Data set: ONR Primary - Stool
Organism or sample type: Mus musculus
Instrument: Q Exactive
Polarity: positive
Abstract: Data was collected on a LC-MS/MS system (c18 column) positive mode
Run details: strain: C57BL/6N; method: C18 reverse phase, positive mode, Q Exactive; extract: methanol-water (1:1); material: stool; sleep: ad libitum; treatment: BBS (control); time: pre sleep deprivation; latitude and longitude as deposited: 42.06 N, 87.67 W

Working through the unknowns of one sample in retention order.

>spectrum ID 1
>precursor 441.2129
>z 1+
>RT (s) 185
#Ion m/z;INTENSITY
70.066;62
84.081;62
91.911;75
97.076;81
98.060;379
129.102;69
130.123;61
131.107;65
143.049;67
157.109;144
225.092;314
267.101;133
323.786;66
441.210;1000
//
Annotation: Ion formula probably C23H29N4O5+. A better scan would help confirm this.

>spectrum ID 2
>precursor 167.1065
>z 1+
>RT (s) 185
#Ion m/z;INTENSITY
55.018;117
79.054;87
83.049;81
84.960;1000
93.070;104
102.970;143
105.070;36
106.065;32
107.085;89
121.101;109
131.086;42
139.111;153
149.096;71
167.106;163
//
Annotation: Neutral losses: CO to 139.111, CH2O2 to 121.101. Assigned ions: 139.111 C9H15O+, 121.101 C9H13+, 107.085 C8H11+, 93.070 C7H9+, 79.054 C6H7+, 55.018 C3H3O+. The ion is C10H15O2+. Much of the strong signal is not assigned to this ion.

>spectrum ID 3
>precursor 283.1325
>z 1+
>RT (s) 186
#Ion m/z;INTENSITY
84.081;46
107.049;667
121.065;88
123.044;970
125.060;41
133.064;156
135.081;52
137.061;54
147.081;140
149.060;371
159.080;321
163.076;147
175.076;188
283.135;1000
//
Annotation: Formula candidates: C18H19O3+, score 0.88. Under C18H19O3+: peaks explained: 175.076 C11H11O2+, 159.080 C11H11O+, 149.060 C9H9O2+, 133.064 C9H9O+, 123.044 C7H7O2+, 107.049 C7H7O+. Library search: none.

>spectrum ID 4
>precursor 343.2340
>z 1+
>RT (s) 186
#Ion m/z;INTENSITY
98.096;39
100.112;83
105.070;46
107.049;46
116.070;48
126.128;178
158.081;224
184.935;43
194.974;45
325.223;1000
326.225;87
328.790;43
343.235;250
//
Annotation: Neutral losses: H2O to 325.223. Formula candidates: C16H31N4O4+, score 0.69. If right, neutral C16H30N4O4, [M+H]+. Under C16H31N4O4+: main product ions: 325.223 C16H29N4O3+, 158.081 C7H12NO3+. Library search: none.

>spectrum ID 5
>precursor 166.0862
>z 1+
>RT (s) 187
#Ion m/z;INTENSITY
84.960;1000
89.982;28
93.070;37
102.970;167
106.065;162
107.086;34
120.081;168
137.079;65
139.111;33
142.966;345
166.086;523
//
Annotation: Neutral losses: CH2O2 to 120.081, C2H4O2 to 106.065. Main product ions: 120.081 C8H10N+, 106.065 C7H8N+. The ion is C9H12NO2+. Much of the strong signal is not assigned to this ion.

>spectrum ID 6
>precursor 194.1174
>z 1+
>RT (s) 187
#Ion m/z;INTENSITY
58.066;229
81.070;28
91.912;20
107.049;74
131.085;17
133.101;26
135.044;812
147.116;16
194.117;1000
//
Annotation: Neutral losses: C3H9N to 135.044. Peaks explained: 135.044 C8H7O2+, 58.066 C3H8N+. Tentatively (4-carboxyphenyl)methyl-trimethylazanium, C[N+](C)(C)Cc1ccc(C(=O)O)cc1 or a related isomer (C11H16NO2, [M]+).
Candidates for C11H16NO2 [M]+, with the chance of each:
  50% (4-carboxyphenyl)methyl-trimethylazanium, C[N+](C)(C)Cc1ccc(C(=O)O)cc1
  6% (3-carboxyphenyl)methyl-trimethylazanium, C[N+](C)(C)Cc1cccc(C(=O)O)c1
  44% none of these

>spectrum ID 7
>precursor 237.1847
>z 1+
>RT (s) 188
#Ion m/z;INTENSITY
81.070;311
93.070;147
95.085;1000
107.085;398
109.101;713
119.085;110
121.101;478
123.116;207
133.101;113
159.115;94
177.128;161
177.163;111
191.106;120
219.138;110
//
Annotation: Neutral losses: C2H4O2 to 177.163. Main product ions: 123.116 C9H15+, 121.101 C9H13+, 109.101 C8H13+, 107.085 C8H11+, 95.085 C7H11+, 81.070 C6H9+. Likely formula C15H24O2 ([M+H]+, ion C15H25O2+).

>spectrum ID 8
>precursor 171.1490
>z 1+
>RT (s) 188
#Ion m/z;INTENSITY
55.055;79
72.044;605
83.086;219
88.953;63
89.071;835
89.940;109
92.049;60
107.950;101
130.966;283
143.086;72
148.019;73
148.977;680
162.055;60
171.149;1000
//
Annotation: Assigned ions: 92.049 C6H6N+, 89.071 C3H9N2O+, 83.086 C6H11+, 72.044 C3H6NO+, 55.055 C4H7+. Tentatively 3-Cyclohexyl-1,1-dimethylurea, CN(C)C(=O)NC1CCCCC1 (C9H18N2O, [M+H]+).
Candidates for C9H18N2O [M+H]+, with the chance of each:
  58% 3-Cyclohexyl-1,1-dimethylurea, CN(C)C(=O)NC1CCCCC1
  42% none of these

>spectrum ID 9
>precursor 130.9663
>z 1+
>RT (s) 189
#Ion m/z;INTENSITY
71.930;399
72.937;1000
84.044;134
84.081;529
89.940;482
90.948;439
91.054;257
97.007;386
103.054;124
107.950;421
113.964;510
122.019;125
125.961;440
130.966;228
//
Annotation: Reads as iron adduct ion (FeC2H5NO2+).

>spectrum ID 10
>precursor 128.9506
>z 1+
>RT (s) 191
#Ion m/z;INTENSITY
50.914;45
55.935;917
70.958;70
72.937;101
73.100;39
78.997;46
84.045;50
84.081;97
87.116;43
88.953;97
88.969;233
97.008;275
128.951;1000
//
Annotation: Likely inorganic or metal-containing ion.

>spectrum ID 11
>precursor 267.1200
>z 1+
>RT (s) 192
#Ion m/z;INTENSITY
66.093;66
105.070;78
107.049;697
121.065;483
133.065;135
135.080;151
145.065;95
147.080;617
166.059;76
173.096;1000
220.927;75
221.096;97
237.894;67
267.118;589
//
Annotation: Low-mass fragments fit 105.070 C8H9+. Formula candidates: C12H20NaO5+, score 0.21. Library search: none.

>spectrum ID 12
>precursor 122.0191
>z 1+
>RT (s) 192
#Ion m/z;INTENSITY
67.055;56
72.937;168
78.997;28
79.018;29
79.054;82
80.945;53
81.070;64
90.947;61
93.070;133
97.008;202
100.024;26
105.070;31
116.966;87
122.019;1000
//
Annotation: Formula: undetermined. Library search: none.

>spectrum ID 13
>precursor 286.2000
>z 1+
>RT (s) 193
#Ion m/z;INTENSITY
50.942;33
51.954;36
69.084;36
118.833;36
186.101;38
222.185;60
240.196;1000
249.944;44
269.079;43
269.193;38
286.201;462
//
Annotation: Neutral losses: CH2O2 to 240.196. Ion formula probably C15H28NO4+.

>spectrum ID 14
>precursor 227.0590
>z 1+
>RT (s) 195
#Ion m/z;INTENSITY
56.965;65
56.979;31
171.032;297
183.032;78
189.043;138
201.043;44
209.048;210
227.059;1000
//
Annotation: Likely metal adduct ion.

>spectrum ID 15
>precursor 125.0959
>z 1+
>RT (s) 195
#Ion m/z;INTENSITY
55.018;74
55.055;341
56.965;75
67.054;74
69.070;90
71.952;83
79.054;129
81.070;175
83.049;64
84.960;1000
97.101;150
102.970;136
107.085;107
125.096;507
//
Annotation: Neutral losses: H2O to 107.085, CO to 97.101, C2H6O to 79.054. Likely formula C8H12O ([M+H]+, ion C8H13O+).

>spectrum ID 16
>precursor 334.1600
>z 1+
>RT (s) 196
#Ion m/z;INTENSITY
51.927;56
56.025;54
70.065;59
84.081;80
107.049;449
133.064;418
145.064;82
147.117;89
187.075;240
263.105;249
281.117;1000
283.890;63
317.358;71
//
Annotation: Ion formula probably C16H25NNaO5+. This ion alone may not settle the call.

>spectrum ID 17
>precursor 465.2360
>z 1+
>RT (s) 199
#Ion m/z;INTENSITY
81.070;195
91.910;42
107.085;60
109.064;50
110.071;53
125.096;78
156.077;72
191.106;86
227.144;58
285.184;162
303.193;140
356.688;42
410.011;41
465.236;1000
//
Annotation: Ion formula probably C25H34N2NaO5+. This ion alone may not settle the call.

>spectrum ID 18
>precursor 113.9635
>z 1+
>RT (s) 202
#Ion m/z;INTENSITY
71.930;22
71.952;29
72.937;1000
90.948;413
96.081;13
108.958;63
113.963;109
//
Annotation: Reads as iron adduct ion (FeC2H4NO+).

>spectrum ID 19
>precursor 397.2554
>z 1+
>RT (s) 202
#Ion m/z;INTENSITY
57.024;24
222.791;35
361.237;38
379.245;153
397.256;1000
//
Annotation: Neutral losses: H2O to 379.245. Ion formula probably C20H38NaO6+. Likely class: Prenol lipids.

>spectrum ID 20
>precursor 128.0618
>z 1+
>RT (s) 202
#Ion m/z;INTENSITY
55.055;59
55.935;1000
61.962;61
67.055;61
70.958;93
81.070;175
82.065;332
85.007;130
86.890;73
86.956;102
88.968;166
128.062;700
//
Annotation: Low-mass fragments fit 67.055 C5H7+. Formula: undetermined. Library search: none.

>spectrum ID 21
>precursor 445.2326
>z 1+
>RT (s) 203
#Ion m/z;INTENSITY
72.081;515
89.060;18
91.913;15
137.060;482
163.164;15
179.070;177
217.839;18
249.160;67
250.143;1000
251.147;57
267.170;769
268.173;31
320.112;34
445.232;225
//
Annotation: Fragment formulas: 267.170 C14H23N2O3+, 250.143 C14H20NO3+, 249.160 C14H21N2O2+, 179.070 C10H11O3+, 137.060 C8H9O2+, 72.081 C4H10N+. Tentatively JBIR-94, COc1cc(CCC(=O)NCCCCNC(=O)CCc2ccc(O)c(OC)c2)ccc1O (C24H32N2O6, [M+H]+). Likely class: Phenols.
Candidates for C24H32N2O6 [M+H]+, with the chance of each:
  70% JBIR-94, COc1cc(CCC(=O)NCCCCNC(=O)CCc2ccc(O)c(OC)c2)ccc1O
  30% none of these

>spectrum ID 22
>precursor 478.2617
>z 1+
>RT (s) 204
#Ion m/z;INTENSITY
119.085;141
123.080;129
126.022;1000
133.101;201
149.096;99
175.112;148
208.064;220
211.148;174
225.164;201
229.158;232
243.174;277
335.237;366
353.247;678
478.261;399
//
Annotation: Peaks explained: 353.247 C24H33O2+, 335.237 C24H31O+, 243.174 C17H23O+, 126.022 C2H8NO3S+. Likely formula C26H43NO7S ([M+H-2H2O]+, ion C26H40NO5S+). Likely class: Steroids and steroid derivatives.
Candidates, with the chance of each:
  7% CC(CCC(=O)NCCS(=O)(=O)O)C1CCC2C3C=CC4CC(=O)CCC4(C)C3CC(O)C12C as [M+H-H2O]+ (in silico)
  4% CC(CCC(=O)NCCS(=O)(=O)O)C1CCC2=C3CCC4CC(=O)CCC4(C)C3C=CC21C as [M+H]+ (in silico)
  89% none of these

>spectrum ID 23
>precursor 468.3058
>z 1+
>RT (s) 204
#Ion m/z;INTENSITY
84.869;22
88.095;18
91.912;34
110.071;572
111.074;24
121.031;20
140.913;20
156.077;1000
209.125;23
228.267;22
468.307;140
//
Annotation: Assigned ions: 156.077 C6H10N3O2+, 110.071 C5H8N3+. Ion formula probably C24H42N3O6+. Likely class: Carboxylic acids and derivatives.
Candidates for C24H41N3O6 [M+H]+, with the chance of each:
  11% CCCCCCCCC1OOC(CCCCCCCC(=O)NC(Cc2cnc[nH]2)C(=O)O)O1 (in silico)
  89% none of these

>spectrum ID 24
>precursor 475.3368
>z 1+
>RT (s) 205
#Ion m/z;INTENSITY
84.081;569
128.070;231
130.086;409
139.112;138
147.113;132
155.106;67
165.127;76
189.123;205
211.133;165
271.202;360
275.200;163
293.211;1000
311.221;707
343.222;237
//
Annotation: Assigned ions: 311.221 C18H31O4+, 271.202 C14H27N2O3+, 130.086 C6H12NO2+, 84.081 C5H10N+. Ion formula probably C24H47N2O7+.

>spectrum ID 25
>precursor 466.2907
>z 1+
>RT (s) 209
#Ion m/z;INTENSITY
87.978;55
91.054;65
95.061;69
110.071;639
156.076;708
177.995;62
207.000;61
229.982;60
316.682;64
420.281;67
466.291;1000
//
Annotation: Peaks explained: 156.076 C6H10N3O2+, 110.071 C5H8N3+, 95.061 C5H7N2+. Ion formula probably C24H40N3O6+.

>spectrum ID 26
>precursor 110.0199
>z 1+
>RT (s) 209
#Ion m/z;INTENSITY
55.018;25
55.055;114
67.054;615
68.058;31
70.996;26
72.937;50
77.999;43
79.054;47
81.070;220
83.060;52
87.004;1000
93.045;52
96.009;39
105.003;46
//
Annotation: Formula: undetermined. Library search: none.

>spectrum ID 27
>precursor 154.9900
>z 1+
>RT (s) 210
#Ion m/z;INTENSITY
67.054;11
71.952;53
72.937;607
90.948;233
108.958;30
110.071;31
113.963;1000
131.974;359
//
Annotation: Likely inorganic or metal-containing ion.

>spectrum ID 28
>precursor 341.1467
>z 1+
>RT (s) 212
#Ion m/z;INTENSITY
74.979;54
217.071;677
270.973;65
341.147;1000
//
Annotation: Ion formula probably C17H22N2NaO4+.

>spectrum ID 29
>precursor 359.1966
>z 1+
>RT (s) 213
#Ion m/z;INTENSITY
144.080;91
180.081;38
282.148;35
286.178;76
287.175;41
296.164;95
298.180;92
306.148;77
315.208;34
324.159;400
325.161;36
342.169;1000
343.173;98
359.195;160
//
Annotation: Neutral losses: NH3 to 342.169. Peaks explained: 342.169 C20H24NO4+, 324.159 C20H22NO3+, 298.180 C19H24NO2+, 296.164 C19H22NO2+. Likely formula C20H26N2O4 ([M+H]+, ion C20H27N2O4+).
Candidates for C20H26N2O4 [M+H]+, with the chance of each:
  17% O=C(O)CCCCCCCC1NC(C(=O)O)Cc2c1[nH]c1ccccc21 (in silico)
  83% none of these
